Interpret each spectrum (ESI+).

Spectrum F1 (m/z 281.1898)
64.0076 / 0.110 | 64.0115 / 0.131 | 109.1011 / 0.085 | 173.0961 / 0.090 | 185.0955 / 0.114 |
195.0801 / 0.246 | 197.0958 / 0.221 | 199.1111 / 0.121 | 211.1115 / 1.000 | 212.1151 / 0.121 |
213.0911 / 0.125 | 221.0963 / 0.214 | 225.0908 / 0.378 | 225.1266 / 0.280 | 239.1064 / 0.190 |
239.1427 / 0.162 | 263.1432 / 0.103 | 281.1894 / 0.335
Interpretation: Low-mass fragments fit 109.1011 C8H13+. Formula: undetermined. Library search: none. Observed at 210 s.

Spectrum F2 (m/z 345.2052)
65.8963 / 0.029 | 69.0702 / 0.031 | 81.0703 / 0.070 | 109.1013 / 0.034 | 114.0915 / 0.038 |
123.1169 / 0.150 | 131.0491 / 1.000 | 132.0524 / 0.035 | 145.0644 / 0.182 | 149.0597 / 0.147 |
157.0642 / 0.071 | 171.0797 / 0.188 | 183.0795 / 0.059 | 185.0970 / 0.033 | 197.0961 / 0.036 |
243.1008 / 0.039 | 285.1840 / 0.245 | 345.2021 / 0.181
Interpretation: Low-mass fragments fit 81.0703 C6H9+. Formula: undetermined. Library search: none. Observed at 211 s.

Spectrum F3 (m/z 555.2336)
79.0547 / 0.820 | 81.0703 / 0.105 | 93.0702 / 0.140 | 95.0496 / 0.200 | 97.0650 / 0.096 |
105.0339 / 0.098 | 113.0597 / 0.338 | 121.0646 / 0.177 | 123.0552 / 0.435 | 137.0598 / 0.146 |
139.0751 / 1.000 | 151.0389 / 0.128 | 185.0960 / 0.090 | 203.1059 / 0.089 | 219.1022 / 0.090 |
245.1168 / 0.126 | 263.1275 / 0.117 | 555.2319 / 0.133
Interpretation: Low-mass fragments fit 123.0552 C6H7N2O+, 121.0646 C8H9O+, 113.0597 C6H9O2+, 97.0650 C6H9O+, 95.0496 C6H7O+, 93.0702 C7H9+, 81.0703 C6H9+, 79.0547 C6H7+. Formula: undetermined. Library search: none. Observed at 194 s.

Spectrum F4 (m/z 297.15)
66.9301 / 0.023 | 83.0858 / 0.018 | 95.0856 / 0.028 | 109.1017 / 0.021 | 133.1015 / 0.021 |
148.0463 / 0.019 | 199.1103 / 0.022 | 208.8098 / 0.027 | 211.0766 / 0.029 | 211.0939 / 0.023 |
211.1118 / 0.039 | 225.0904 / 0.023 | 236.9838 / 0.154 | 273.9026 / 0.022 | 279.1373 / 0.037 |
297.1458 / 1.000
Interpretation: Low-mass fragments fit 109.1017 C8H13+, 95.0856 C7H11+, 83.0858 C6H11+. Formula: undetermined. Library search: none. Observed at 193 s.

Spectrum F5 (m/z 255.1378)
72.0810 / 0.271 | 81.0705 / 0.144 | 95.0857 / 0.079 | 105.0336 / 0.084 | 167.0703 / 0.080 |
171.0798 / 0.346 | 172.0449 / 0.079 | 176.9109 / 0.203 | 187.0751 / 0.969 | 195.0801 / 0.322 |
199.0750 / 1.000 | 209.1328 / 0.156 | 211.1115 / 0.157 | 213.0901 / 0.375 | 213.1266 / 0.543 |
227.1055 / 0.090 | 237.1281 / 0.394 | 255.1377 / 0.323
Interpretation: Low-mass fragments fit 95.0857 C7H11+, 81.0705 C6H9+, 72.0810 C4H10N+. Formula: undetermined. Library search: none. Observed at 191 s.

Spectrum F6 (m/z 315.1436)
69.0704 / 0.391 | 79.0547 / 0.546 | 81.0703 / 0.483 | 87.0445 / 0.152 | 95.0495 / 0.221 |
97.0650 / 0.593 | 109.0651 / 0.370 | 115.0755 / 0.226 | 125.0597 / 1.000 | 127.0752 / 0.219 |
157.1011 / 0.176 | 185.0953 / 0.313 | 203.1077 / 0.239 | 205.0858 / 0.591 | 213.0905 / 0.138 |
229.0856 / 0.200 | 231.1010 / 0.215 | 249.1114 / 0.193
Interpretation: Low-mass fragments fit 127.0752 C7H11O2+, 125.0597 C7H9O2+, 115.0755 C6H11O2+, 109.0651 C7H9O+, 97.0650 C6H9O+, 95.0495 C6H7O+, 87.0445 C4H7O2+, 81.0703 C6H9+, 79.0547 C6H7+, 69.0704 C5H9+. Formula: undetermined. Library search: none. Observed at 198 s.

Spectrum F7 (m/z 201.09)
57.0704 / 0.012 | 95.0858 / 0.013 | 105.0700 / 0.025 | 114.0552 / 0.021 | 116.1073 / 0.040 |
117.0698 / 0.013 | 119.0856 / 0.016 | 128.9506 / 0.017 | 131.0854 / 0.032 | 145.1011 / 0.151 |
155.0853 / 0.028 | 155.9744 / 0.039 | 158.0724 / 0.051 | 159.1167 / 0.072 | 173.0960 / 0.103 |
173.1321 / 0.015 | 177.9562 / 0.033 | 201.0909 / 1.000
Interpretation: Low-mass fragments fit 155.0853 C12H11+, 145.1011 C11H13+, 131.0854 C10H11+, 119.0856 C9H11+, 117.0698 C9H9+, 105.0700 C8H9+, 95.0858 C7H11+, 57.0704 C4H9+. Formula: undetermined. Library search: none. Observed at 182 s.

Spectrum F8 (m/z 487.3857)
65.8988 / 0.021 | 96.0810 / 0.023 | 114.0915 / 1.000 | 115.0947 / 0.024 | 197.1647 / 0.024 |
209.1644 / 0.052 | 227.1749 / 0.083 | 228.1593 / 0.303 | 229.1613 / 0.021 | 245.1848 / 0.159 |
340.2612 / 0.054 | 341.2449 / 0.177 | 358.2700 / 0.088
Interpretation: Low-mass fragments fit 114.0915 C6H12NO+. Formula: undetermined. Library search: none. Observed at 161 s.

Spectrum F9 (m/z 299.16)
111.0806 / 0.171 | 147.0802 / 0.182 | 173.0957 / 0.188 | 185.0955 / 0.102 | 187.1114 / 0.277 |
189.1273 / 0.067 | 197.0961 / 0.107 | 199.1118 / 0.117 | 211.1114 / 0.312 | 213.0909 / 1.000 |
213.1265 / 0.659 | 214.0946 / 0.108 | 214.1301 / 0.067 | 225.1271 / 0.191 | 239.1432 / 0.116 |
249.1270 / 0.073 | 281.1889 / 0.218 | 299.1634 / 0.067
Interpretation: Low-mass fragments fit 147.0802 C10H11O+, 111.0806 C7H11O+. Formula: undetermined. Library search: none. Observed at 209 s.

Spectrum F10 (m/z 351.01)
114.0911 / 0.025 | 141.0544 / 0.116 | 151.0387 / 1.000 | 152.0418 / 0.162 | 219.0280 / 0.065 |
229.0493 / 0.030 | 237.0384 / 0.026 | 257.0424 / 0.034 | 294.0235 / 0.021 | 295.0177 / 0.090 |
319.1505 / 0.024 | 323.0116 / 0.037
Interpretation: Low-mass fragments fit 151.0387 C8H7O3+, 141.0544 C7H9O3+. Formula: undetermined. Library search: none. Observed at 176 s.

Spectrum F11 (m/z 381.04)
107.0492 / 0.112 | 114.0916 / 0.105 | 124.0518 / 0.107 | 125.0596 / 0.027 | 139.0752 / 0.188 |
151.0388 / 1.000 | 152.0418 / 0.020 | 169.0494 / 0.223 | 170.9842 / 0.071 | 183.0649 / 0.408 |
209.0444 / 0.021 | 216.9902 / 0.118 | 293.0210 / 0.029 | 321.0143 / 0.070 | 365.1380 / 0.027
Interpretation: Low-mass fragments fit 151.0388 C8H7O3+, 114.0916 C6H12NO+, 107.0492 C7H7O+. Formula: undetermined. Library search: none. Observed at 174 s.

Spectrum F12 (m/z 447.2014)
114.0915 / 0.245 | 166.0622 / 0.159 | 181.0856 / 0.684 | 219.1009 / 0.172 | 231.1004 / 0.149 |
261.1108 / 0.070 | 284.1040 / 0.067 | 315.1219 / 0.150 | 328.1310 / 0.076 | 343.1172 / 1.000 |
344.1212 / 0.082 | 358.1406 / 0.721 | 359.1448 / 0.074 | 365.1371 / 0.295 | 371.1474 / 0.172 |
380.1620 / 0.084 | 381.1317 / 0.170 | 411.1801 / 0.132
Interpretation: Low-mass fragments fit 114.0915 C6H12NO+. Formula: undetermined. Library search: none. Observed at 189 s.

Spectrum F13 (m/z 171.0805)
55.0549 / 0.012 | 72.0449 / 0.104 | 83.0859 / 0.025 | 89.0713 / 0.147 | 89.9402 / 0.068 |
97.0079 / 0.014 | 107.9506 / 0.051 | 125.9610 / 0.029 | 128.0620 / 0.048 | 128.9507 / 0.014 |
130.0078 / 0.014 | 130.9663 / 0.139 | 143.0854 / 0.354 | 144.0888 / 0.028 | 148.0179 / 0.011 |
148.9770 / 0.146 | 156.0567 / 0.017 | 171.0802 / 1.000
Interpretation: Low-mass fragments fit 143.0854 C11H11+. Formula: undetermined. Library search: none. Observed at 165 s.

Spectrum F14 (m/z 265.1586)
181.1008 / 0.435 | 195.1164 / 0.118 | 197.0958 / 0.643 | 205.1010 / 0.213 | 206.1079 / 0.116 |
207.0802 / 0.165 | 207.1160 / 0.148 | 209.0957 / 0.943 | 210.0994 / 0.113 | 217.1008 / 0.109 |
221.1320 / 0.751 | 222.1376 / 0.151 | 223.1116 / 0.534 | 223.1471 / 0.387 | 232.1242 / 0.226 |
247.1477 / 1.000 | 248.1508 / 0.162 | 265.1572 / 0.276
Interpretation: Formula: undetermined. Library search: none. Observed at 211 s.

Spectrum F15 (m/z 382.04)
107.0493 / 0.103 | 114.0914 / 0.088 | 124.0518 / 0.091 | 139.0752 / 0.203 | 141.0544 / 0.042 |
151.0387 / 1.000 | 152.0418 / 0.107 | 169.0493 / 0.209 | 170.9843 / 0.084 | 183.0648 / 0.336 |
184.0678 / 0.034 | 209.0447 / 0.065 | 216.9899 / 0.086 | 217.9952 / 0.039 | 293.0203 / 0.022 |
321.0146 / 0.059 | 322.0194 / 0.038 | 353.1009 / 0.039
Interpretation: Low-mass fragments fit 151.0387 C8H7O3+, 114.0914 C6H12NO+, 107.0493 C7H7O+. Formula: undetermined. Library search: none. Observed at 176 s.

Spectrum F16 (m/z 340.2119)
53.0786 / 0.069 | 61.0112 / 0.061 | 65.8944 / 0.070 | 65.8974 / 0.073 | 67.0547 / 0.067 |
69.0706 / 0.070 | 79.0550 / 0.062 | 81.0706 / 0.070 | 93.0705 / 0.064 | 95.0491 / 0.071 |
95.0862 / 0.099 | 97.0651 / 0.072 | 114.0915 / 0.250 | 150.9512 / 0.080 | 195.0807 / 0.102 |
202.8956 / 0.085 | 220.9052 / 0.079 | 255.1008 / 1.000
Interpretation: Low-mass fragments fit 114.0915 C6H12NO+, 97.0651 C6H9O+, 95.0491 C6H7O+, 67.0547 C5H7+. Formula: undetermined. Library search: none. Observed at 206 s.

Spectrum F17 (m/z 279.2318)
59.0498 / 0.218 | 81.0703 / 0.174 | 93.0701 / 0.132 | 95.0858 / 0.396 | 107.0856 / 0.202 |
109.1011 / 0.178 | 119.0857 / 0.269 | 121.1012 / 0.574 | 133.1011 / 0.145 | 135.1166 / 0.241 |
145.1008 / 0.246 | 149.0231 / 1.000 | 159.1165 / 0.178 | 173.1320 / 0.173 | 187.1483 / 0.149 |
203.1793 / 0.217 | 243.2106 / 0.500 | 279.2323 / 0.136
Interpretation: Low-mass fragments fit 119.0857 C9H11+, 109.1011 C8H13+, 107.0856 C8H11+, 95.0858 C7H11+, 93.0701 C7H9+, 81.0703 C6H9+. Formula: undetermined. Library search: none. Observed at 178 s.

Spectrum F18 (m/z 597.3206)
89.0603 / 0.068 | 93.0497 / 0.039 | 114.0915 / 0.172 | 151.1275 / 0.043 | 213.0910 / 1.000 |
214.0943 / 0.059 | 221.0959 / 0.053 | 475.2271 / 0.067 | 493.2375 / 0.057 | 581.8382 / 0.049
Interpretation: Low-mass fragments fit 114.0915 C6H12NO+, 89.0603 C4H9O2+. Formula: undetermined. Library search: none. Observed at 205 s.

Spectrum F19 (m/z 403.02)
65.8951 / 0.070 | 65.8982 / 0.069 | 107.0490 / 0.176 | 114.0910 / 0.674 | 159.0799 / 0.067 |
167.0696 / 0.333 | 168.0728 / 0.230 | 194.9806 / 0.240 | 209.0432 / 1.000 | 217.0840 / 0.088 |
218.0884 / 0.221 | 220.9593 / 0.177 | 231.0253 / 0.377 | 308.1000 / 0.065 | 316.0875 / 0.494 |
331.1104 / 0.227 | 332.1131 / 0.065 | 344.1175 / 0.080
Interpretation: Low-mass fragments fit 114.0910 C6H12NO+, 107.0490 C7H7O+. Formula: undetermined. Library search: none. Observed at 175 s.

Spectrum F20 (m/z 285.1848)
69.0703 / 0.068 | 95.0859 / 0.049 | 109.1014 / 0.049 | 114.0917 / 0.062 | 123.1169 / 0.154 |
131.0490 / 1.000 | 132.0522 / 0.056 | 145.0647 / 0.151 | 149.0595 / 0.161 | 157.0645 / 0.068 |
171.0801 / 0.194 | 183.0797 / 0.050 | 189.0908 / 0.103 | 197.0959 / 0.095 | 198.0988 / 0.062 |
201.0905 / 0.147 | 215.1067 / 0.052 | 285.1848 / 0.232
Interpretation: Low-mass fragments fit 157.0645 C11H9O+, 145.0647 C10H9O+, 69.0703 C5H9+. Formula: undetermined. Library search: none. Observed at 169 s.

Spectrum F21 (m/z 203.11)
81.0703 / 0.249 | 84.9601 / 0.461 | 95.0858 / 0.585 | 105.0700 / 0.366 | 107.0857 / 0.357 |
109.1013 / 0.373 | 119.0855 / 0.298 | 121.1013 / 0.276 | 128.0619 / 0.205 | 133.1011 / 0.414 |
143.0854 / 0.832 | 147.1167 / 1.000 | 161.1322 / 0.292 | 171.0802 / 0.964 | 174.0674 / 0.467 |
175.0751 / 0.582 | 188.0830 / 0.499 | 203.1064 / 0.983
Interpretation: Low-mass fragments fit 109.1013 C8H13+, 95.0858 C7H11+, 81.0703 C6H9+. Formula: undetermined. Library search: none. Observed at 202 s.

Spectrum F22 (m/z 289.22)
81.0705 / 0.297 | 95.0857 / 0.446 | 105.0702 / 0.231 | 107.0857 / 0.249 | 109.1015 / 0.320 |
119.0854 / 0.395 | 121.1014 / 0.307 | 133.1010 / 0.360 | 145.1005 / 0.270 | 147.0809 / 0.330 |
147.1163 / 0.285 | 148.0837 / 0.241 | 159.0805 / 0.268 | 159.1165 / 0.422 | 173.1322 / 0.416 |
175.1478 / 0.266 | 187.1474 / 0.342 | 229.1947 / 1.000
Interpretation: Low-mass fragments fit 81.0705 C6H9+. Formula: undetermined. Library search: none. Observed at 187 s.

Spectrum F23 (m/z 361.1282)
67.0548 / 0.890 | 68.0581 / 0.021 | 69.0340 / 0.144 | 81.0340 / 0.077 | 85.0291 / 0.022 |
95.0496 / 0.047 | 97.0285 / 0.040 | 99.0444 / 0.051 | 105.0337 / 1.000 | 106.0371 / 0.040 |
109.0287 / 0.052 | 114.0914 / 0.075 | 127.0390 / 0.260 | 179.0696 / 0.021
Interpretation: Low-mass fragments fit 127.0390 C6H7O3+, 114.0914 C6H12NO+, 109.0287 C6H5O2+, 99.0444 C5H7O2+, 81.0340 C5H5O+, 69.0340 C4H5O+, 67.0548 C5H7+. Formula: undetermined. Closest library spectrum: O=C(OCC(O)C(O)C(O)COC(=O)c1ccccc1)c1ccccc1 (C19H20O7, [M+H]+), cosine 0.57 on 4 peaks; too weak to name it. Observed at 188 s.

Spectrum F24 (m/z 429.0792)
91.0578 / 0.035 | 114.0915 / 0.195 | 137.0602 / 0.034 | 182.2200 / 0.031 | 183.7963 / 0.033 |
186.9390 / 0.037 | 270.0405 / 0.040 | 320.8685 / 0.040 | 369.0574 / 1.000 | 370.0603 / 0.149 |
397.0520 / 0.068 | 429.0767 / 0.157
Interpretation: Low-mass fragments fit 114.0915 C6H12NO+. Formula: undetermined. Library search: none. Observed at 206 s.

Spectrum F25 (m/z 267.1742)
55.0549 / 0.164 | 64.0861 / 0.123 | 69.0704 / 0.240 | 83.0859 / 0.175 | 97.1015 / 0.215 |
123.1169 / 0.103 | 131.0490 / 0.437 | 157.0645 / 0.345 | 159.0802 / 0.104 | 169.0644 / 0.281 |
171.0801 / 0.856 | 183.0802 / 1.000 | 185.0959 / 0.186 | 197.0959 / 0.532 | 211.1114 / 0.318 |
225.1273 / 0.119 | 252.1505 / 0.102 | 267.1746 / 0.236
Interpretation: Low-mass fragments fit 171.0801 C12H11O+, 159.0802 C11H11O+, 157.0645 C11H9O+, 97.1015 C7H13+, 83.0859 C6H11+, 69.0704 C5H9+. Formula: undetermined. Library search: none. Observed at 165 s.

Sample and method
Source: Euphorbiaceae
Acquired on: Q-Exactive Plus
Preparation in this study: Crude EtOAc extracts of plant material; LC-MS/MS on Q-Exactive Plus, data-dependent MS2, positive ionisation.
Method: Q-Exactive Plus, ddMS2, positive mode
Setting: New Caledonia
Extract: ethyl acetate
Material: plant crude extract
Dataset: New Caledonian Euphorbiaceae part2
MassIVE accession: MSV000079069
